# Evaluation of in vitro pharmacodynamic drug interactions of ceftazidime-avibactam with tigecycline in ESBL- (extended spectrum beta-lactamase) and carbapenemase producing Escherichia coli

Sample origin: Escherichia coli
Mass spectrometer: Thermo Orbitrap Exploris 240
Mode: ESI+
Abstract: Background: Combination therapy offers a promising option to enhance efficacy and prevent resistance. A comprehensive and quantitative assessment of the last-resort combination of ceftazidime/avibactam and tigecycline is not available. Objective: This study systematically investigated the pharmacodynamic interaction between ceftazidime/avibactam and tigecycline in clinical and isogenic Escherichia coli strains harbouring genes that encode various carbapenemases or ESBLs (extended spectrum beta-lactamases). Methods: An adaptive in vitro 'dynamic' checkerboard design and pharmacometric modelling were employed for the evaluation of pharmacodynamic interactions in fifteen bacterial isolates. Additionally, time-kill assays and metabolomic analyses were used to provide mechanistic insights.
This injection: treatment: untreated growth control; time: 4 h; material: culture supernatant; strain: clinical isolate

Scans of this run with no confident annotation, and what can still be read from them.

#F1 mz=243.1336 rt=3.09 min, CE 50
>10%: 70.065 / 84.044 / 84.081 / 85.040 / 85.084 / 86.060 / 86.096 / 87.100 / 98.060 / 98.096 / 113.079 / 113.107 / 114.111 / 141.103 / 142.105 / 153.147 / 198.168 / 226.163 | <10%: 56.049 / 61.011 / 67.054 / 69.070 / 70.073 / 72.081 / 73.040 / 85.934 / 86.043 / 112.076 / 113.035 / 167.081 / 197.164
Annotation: C11H19N2O4+; most likely C11H18N2O4 as [M+H]+. No structure assigned. The spectrum may be mixed.
Annotated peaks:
  56.049 = C3H6N+ (loss of C8H13NO4)
  67.054 = C5H7+ (loss of C6H12N2O4)
  69.070 = C5H9+ (loss of C6H10N2O4)
  70.065 = C4H8N+ (loss of C7H11NO4)
  72.081 = C4H10N+ (loss of C7H9NO4)
  73.040 = C2H5N2O+ (loss of C9H14O3)
  84.044 = C4H6NO+ (loss of C7H13NO3)
  84.081 = C5H10N+ (loss of C6H9NO4)
  85.040 = C3H5N2O+ (loss of C8H14O3)
  86.060 = C4H8NO+ (loss of C7H11NO3)
  86.096 = C5H12N+ (loss of C6H7NO4)
  98.060 = C5H8NO+ (loss of C6H11NO3)
  98.096 = C6H12N+ (loss of C5H7NO4)
  112.076 = C6H10NO+ (loss of C5H9NO3)
  113.035 = C4H5N2O2+ (loss of C7H14O2)
  113.107 = C6H13N2+ (loss of C5H6O4)
  141.103 = C7H13N2O+ (loss of C4H6O3)
  167.081 = C8H11N2O2+ (loss of C3H8O2)

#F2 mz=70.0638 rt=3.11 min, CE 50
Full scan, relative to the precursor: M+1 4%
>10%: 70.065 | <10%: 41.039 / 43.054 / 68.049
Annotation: Best ion formula, uncertain: C4H8N+.
Annotated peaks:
  41.039 = C3H5+ (loss of CH3N)
  43.054 = C3H7+ (loss of HCN)
  70.065 = C4H8N+ (precursor)

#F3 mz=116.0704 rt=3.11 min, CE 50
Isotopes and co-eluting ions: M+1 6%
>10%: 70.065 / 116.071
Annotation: Ion formula C5H10NO2+; adduct and structure open. This scan alone may not settle the call.
Candidates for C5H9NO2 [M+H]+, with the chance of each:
  Proline, O=C(O)C1CCCN1 (23%)
  something else (77%)
Annotated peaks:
  70.065 = C4H8N+ (loss of CH2O2)
  116.071 = C5H10NO2+ (precursor)

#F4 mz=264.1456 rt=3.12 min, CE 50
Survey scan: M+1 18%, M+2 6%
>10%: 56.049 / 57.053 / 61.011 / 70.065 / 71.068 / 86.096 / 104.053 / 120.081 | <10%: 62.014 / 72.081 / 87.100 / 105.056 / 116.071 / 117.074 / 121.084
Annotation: C11H23N2O3S+; most likely C11H22N2O3S as [M+H]+. No structure assigned. What was isolated is the M+1 isotope of that ion.

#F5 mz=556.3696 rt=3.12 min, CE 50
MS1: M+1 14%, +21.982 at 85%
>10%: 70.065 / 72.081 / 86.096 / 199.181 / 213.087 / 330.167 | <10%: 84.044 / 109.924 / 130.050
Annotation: Best ion formula, uncertain: C27H50N5O7+.
Annotated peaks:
  70.065 = C4H8N+
  72.081 = C4H10N+
  84.044 = C4H6NO+
  86.096 = C5H12N+
  130.050 = C5H8NO3+
  199.181 = C11H23N2O+
  213.087 = C9H13N2O4+
  330.167 = C16H26O7+•

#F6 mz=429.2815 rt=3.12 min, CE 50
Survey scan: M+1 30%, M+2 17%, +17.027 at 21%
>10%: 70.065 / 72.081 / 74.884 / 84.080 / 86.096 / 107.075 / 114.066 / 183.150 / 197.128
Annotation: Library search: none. Tentative formulas, best first: C19H37N6O5+ 0.49. Small ions: 114.066 C4H8N3O+, 86.096 C5H12N+, 84.080 C5H10N+, 72.081 C4H10N+, 70.065 C4H8N+.

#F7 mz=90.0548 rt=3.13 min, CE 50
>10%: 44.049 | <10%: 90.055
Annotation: C3H8NO2+; most likely C3H7NO2 as [M+H]+. No structure assigned. This scan alone may not settle the call.
Candidates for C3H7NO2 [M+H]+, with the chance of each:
  Alanine, CC(N)C(=O)O (46%)
  Sarcosine, CNCC(=O)O (12%)
  something else (42%)
Annotated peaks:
  44.049 = C2H6N+ (loss of CH2O2)
  90.055 = C3H8NO2+ (precursor)

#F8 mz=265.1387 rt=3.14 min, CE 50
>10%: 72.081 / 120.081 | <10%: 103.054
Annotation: C11H23N2O3S+; most likely C11H22N2O3S as [M+H]+. No structure assigned. What was isolated is the M+2 isotope of that ion. The spectrum may be mixed.

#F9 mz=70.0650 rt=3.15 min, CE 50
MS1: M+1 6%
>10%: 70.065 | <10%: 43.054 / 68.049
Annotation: Ion formula C4H8N+; adduct and structure open. Possibly formed in the source.
Annotated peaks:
  43.054 = C3H7+ (loss of HCN)
  70.065 = C4H8N+ (precursor)

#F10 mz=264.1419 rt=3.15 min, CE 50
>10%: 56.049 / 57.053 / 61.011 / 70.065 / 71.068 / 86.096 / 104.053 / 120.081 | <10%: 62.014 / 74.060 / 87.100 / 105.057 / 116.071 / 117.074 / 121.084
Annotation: Tentatively Prolylyphenylalanine, O=C(O)C(Cc1ccccc1)NC(=O)C1CCCN1 or a related isomer (C14H18N2O3, [M+H]+). Likely class: Carboxylic acids and derivatives. What was isolated is the M+1 isotope of that ion. The spectrum may be mixed.

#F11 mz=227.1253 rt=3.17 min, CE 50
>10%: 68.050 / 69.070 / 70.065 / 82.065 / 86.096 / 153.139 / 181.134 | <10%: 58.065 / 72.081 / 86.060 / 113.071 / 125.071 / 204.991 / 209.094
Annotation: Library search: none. Formula: undetermined. Small ions: 153.139 C9H17N2+, 86.096 C5H12N+, 82.065 C5H8N+, 70.065 C4H8N+, 69.070 C5H9+, 68.050 C4H6N+, 58.065 C3H8N+. The spectrum may be mixed.

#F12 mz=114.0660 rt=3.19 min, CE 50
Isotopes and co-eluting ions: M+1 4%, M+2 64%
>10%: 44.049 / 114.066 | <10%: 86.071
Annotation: Likely Creatinine, CN1CC(=O)NC1=N (C4H7N3O, [M+H]+).
Candidates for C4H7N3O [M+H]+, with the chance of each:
  Creatinine, CN1CC(=O)NC1=N (71%)
  something else (29%)
Annotated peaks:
  44.049 = C2H6N+ (loss of C2H2N2O)
  86.071 = C3H8N3+ (loss of CO)
  114.066 = C4H8N3O+ (precursor)

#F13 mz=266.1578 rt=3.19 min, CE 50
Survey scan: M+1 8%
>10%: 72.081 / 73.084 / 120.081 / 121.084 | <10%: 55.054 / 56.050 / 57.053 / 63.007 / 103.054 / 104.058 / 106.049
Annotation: Ion formula C14H21N2O3+; adduct and structure open. What was isolated is the M+1 isotope of that ion.

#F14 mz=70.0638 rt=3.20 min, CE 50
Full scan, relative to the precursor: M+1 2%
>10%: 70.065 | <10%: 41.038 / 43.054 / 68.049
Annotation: Best ion formula, uncertain: C4H8N+.
Annotated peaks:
  41.038 = C3H5+ (loss of CH3N)
  43.054 = C3H7+ (loss of HCN)
  70.065 = C4H8N+ (precursor)

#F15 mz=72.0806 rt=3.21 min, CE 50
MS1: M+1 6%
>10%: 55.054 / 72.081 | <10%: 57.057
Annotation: Ion formula C4H10N+; adduct and structure open.
Annotated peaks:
  55.054 = C4H7+ (loss of NH3)
  72.081 = C4H10N+ (precursor)
